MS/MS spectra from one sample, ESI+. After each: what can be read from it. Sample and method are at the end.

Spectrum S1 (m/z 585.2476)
strong (>30%): 327.159 [C20H23O4+]
medium (5-30%): 81.030 213.060 [C6H13O8+] 239.069 [C15H11O3+] 243.101 [C15H15O3+] 259.095 [C15H15O4+] 260.099 265.082 271.096 [C16H15O4+] 276.974 285.114 [C17H17O4+] 297.107 328.163 345.241
Call: Best ion formula, uncertain: C35H37O8+. Another ion of the same compound would help confirm this. Confidence 0.73. Observed at 39 s.

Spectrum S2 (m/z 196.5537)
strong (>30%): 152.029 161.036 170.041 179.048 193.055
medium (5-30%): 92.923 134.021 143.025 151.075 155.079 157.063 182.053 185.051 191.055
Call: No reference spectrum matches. Formula: undetermined. Observed at 43 s.

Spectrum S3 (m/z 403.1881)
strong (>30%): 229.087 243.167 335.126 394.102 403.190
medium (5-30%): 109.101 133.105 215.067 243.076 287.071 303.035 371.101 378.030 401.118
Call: Best ion formula, uncertain: C24H28NaO4+. Another ion of the same compound would help confirm this. Much of the strong signal is not assigned to this ion. Observed at 46 s.

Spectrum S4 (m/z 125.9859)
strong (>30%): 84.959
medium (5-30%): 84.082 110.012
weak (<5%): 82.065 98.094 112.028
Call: Probably not a sample metabolite as such: calcium adduct ion, CaC3H4NO2+. This scan alone may not settle the call. Confidence 0.83. Observed at 71 s.

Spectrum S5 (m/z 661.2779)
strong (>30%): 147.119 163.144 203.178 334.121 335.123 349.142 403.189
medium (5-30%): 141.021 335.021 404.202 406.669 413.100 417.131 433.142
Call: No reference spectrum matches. Formula: undetermined. Low-mass fragments fit 163.144 C7H19N2O2+. Observed at 82 s.

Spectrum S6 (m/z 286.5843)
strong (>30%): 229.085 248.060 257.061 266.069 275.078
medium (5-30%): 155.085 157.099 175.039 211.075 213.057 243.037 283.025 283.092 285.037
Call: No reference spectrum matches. Formula: undetermined. Observed at 104 s.

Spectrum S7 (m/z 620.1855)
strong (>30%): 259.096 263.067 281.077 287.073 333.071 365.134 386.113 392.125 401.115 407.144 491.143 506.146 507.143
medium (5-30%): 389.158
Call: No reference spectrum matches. Formula: undetermined. Neutral losses: C5H7NO3 to 491.143. Observed at 205 s.

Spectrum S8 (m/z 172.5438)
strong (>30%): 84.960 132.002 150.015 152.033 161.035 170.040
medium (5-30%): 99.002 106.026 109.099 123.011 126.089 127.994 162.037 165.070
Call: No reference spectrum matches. Formula: undetermined. Observed at 208 s.

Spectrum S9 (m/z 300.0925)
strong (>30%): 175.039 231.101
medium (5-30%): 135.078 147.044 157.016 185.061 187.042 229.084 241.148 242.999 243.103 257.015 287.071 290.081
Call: Best ion formula, uncertain: C15H16NaO5+. The selected precursor is its M+1 isotope peak. Confidence 0.62. Observed at 211 s.

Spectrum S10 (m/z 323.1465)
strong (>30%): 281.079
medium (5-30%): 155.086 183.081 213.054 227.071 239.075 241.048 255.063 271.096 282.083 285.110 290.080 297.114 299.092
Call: Best ion formula, uncertain: C15H24NaO6+. This spectrum alone may not be enough to confirm it. Much of the strong signal is not assigned to this ion. Observed at 215 s.

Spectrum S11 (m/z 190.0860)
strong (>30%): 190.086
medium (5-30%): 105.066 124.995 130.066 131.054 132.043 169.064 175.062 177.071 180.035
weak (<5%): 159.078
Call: Ion C11H12NO2+, likely [M+H]+ of C11H11NO2; structure open. Observed at 238 s.

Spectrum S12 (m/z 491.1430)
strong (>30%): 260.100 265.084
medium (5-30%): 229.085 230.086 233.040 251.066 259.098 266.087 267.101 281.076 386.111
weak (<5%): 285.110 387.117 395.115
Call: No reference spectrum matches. Formula candidates: C24H24N2NaO8+ 0.19. Observed at 239 s.

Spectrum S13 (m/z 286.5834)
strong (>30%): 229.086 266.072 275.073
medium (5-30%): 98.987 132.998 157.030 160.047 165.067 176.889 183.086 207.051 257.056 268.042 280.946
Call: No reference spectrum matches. Formula: undetermined. Observed at 279 s.

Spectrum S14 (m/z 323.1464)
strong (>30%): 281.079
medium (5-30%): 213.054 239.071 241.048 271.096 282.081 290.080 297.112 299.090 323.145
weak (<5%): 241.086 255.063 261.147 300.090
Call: Best ion formula, uncertain: C15H24NaO6+. This spectrum alone may not be enough to confirm it. Much of the strong signal is not assigned to this ion. Observed at 308 s.

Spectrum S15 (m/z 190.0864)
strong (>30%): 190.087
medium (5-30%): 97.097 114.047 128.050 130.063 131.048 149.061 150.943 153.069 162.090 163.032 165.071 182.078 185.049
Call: Ion C11H12NO2+, likely [M+H]+ of C11H11NO2; structure open. Observed at 329 s.

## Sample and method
Mass spectrometer: maXis 4G
Run type: blank
Method: maXis 4G LC-MS
Study: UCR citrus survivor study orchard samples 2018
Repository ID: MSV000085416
